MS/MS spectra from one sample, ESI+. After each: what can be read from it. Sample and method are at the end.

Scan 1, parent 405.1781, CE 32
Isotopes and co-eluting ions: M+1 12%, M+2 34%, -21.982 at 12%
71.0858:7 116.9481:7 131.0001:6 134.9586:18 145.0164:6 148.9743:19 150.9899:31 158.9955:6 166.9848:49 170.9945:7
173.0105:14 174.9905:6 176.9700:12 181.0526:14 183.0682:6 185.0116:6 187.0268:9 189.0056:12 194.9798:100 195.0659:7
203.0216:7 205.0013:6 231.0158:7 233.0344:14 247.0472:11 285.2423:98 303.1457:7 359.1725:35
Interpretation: Neutral losses: CH2O2 to 359.1725. Low-mass fragments fit 71.0858 C5H11+. tR 15.5 min.

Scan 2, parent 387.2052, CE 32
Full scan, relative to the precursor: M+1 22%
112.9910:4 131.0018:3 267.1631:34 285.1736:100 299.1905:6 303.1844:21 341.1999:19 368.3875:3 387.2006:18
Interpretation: Tentative formulas, best first: C17H31N4O4S+ (93% of fragment height). Neutral losses: CH2O2 to 341.1999. tR 15.5 min.

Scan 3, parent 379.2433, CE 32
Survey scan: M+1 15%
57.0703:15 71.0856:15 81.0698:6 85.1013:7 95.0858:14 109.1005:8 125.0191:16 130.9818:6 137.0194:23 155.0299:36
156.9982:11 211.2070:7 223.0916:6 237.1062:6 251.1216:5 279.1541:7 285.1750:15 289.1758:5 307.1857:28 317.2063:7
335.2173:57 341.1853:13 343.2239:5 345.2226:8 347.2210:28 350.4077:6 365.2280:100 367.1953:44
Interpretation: Low-mass fragments fit 95.0858 C7H11+, 85.1013 C6H13+, 81.0698 C6H9+, 71.0856 C5H11+, 57.0703 C4H9+. tR 15.5 min.

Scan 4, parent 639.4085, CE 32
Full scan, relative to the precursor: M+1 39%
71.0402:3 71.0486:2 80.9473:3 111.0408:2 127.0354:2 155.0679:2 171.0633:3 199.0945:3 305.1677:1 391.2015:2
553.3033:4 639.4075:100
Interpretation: Best ion formula, uncertain: C33H60NaO10+. This scan alone may not settle the call. tR 15.6 min.

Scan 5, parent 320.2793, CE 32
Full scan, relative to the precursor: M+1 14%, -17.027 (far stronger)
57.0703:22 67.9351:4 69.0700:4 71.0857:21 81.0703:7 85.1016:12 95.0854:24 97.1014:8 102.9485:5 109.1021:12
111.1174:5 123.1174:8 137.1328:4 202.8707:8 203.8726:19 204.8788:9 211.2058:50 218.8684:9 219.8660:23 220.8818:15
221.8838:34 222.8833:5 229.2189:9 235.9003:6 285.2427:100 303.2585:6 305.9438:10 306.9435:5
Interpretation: Likely the lipid MG 14:0 (C17H34O4, [M+NH4]+). Confidence 0.83. tR 15.5 min.
Peak formulas, by exact mass: m/z 285.2427 C17H33O3+ loss of H2O + NH3 | m/z 211.2058 C14H27O+ | m/z 137.1328 C10H17+ | m/z 123.1174 C9H15+ | m/z 111.1174 C8H15+ | m/z 109.1021 C8H13+ | m/z 97.1014 C7H13+ | m/z 95.0854 C7H11+ | m/z 85.1016 C6H13+ | m/z 81.0703 C6H9+ | m/z 71.0857 C5H11+ | m/z 57.0703 C4H9+

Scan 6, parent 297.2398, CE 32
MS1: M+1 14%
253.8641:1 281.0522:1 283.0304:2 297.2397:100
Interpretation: Reads as siloxane background ion. This scan alone may not settle the call. Confidence 0.93. tR 15.5 min.

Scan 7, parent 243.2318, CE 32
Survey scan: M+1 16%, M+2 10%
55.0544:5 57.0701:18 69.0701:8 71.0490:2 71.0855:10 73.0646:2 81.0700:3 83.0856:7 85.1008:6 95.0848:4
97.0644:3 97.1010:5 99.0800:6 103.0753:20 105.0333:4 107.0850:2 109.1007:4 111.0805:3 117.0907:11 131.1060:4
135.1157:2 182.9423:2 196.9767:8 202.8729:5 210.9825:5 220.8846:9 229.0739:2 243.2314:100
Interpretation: C15H31O2+; most likely C15H30O2 as [M+H]+. No structure assigned. Likely class: Fatty Acyls. Confidence 0.94. tR 15.5 min.
Peak formulas, by exact mass: m/z 243.2314 C15H31O2+ (precursor) | m/z 131.1060 C7H15O2+ | m/z 117.0907 C6H13O2+ | m/z 111.0805 C7H11O+ | m/z 109.1007 C8H13+ | m/z 107.0850 C8H11+ | m/z 103.0753 C5H11O2+ | m/z 99.0800 C6H11O+ | m/z 97.1010 C7H13+ | m/z 97.0644 C6H9O+ | m/z 95.0848 C7H11+ | m/z 85.1008 C6H13+ | m/z 83.0856 C6H11+ | m/z 81.0700 C6H9+ | m/z 73.0646 C4H9O+ | m/z 71.0855 C5H11+ | m/z 71.0490 C4H7O+ | m/z 69.0701 C5H9+ | m/z 57.0701 C4H9+ | m/z 55.0544 C4H7+
Structure candidates for C15H30O2 [M+H]+, most likely first: 12% Pentadecanoic acid, CCCCCCCCCCCCCCC(=O)O | 4% Methyl tetradecanoate, CCCCCCCCCCCCCC(=O)OC | 84% other

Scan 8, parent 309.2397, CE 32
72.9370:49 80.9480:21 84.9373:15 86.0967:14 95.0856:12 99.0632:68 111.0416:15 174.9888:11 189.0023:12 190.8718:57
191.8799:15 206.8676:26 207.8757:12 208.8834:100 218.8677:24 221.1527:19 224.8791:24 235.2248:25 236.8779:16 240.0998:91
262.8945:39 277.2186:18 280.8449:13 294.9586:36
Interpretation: Low-mass fragments fit 95.0856 C7H11+, 86.0967 C5H12N+. The spectrum may be mixed. tR 15.5 min.

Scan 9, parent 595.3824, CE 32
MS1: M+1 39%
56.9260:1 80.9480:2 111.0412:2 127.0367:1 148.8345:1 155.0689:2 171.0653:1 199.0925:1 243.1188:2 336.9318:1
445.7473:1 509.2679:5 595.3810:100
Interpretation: Best ion formula, uncertain: C33H55O9+. This scan alone may not settle the call. tR 15.6 min.

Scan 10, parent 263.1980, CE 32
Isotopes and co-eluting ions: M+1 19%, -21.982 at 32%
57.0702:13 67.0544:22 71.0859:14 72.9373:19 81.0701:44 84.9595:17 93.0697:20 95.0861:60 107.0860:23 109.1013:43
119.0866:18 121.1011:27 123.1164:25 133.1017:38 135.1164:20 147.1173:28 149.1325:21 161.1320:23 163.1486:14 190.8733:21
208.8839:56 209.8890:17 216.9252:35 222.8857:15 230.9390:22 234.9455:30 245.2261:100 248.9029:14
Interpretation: Best ion formula, uncertain: C13H23N6+. This spectrum alone may not be enough to confirm it. Confidence 0.78. tR 15.5 min.
Peak formulas, by exact mass: m/z 123.1164 C9H15+ | m/z 121.1011 C9H13+ | m/z 119.0866 C9H11+ | m/z 109.1013 C8H13+ | m/z 107.0860 C8H11+ | m/z 95.0861 C7H11+ | m/z 93.0697 C7H9+ | m/z 81.0701 C6H9+ | m/z 71.0859 C5H11+ | m/z 67.0544 C5H7+ | m/z 57.0702 C4H9+
Structure candidates for C13H22N6 [M+H]+, most likely first: 11% CC(C)(C)Nc1nc(NC2CC2)nc(NC2CC2)n1 (in silico) | 89% other

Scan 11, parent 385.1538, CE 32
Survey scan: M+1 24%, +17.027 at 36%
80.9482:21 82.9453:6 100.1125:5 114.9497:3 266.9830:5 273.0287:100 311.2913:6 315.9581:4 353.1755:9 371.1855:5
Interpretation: [M+Na]+ of C20H27O4P, probably 2-Ethylhexyl diphenyl phosphate, CCCCC(CC)COP(=O)(Oc1ccccc1)Oc1ccccc1. Confidence 0.86. tR 15.5 min.
Peak formulas, by exact mass: m/z 273.0287 C12H11NaO4P+
Structure candidates for C20H27O4P [M+Na]+, most likely first: 86% 2-Ethylhexyl diphenyl phosphate, CCCCC(CC)COP(=O)(Oc1ccccc1)Oc1ccccc1 | 14% other

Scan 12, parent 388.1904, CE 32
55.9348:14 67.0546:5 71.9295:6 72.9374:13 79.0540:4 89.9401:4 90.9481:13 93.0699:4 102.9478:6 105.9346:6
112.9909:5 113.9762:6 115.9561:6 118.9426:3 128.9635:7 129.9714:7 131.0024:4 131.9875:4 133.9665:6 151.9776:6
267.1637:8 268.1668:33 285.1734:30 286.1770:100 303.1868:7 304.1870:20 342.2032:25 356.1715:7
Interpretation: Tentative formulas, best first: C17H30N3O5S+ (52% of fragment height). Low-mass fragments fit 67.0546 C5H7+. The spectrum may be mixed. tR 15.5 min.

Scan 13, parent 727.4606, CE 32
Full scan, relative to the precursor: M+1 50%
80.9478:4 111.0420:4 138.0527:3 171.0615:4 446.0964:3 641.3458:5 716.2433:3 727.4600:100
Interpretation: Best ion formula, uncertain: C37H68NaO12+. This scan alone may not settle the call. tR 15.6 min.

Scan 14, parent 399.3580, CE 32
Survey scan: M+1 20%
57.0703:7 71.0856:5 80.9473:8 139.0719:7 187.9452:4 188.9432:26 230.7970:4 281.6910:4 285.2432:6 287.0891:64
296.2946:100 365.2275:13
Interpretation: Tentatively pendecamaine, CCCCCCCCCCCCCCCC(=O)NCCC[N+](C)(C)CC(=O)[O-] or a related isomer (C23H46N2O3, [M+H]+). tR 15.5 min.

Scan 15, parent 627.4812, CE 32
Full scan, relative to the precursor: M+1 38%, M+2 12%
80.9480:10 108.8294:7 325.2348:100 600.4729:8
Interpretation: Likely the lipid MG 14:0 (C17H34O4, [2M+Na]+). This ion alone may not settle the call. Confidence 0.77. tR 15.5 min.
Peak formulas, by exact mass: m/z 325.2348 C17H34NaO4+

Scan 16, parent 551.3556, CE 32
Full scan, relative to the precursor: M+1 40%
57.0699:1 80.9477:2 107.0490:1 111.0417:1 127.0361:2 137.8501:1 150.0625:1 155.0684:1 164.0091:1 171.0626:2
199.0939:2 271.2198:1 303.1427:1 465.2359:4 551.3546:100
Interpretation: C29H52NaO8+; most likely C29H52O8 as [M+Na]+. No structure assigned. Likely class: Benzene and substituted derivatives. This scan alone may not settle the call. Confidence 0.92. tR 15.6 min.
Peak formulas, by exact mass: m/z 551.3546 C29H52NaO8+ (precursor) | m/z 303.1427 C12H24NaO7+ | m/z 199.0939 C8H16NaO4+ | m/z 171.0626 C6H12NaO4+ | m/z 164.0091 C6H5NaO4+• | m/z 155.0684 C6H12NaO3+ | m/z 127.0361 C4H8NaO3+ | m/z 111.0417 C4H8NaO2+ | m/z 107.0490 C7H7O+ | m/z 57.0699 C4H9+
Structure candidates for C29H52O8 [M+Na]+, most likely first: 44% CCCCCCC(C)(C)c1ccc(OCCOCCOCCOCCOCCOCCOCCO)cc1 | 3% CCC(C)(C)CC(C)(C)c1ccc(OCCOCCOCCOCCOCCOCCOCCO)cc1 (in silico) | 53% other

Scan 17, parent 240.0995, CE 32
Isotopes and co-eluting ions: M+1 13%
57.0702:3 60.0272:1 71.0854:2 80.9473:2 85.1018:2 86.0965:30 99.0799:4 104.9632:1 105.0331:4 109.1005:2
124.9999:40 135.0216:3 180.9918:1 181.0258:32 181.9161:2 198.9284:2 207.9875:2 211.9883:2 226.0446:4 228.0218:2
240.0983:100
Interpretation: Composition C8H19NO5P+; not identified further. Likely class: Organic phosphoric acids and derivatives. Confidence 1.00. tR 15.5 min.
Peak formulas, by exact mass: m/z 240.0983 C8H19NO5P+ (precursor) | m/z 181.0258 C5H10O5P+ loss of C3H9N | m/z 135.0216 C4H8O3P+ | m/z 124.9999 C2H6O4P+ | m/z 109.1005 C8H13+ | m/z 105.0331 C7H5O+ | m/z 99.0799 C6H11O+ | m/z 86.0965 C5H12N+ | m/z 85.1018 C6H13+ | m/z 71.0854 C5H11+ | m/z 57.0702 C4H9+
Structure candidates, most likely first: 30% Glycero-3-phosphocholine, C[N+](C)(C)CCOP(=O)([O-])OCC(O)CO as [M+H-H2O]+ | 21% C[N+](C)(C)CCOP(=O)(O)OCCC=O as [M]+ | 6% C[N+](C)(C)CCOP(=O)([O-])OCC1CO1 as [M+H]+ | 6% 2-oxopropyl 2-(trimethylazaniumyl)ethyl phosphate, CC(=O)COP(=O)([O-])OCC[N+](C)(C)C as [M]+ | 37% other

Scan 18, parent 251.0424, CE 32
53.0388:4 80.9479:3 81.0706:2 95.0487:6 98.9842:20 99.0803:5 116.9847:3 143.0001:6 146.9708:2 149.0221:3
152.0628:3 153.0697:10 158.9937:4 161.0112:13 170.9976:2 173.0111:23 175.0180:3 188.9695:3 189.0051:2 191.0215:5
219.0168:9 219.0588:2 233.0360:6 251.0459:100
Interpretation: Reads as metal adduct ion. Confidence 0.53. The spectrum may be mixed. tR 15.6 min.

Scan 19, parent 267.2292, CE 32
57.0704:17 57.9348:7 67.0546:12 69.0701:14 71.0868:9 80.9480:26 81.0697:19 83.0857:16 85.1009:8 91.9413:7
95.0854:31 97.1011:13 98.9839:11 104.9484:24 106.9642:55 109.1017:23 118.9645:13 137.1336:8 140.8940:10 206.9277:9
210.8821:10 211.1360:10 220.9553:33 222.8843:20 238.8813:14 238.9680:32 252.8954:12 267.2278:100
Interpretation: Low-mass fragments fit 85.1009 C6H13+, 67.0546 C5H7+, 57.0704 C4H9+. The spectrum may be mixed. tR 15.6 min.

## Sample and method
Acquired on: Thermo Q Exactive HF-X Orbitrap
Study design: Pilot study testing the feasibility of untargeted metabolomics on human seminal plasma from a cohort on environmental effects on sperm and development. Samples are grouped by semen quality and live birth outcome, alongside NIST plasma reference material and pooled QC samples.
Run type: pooled QC
Run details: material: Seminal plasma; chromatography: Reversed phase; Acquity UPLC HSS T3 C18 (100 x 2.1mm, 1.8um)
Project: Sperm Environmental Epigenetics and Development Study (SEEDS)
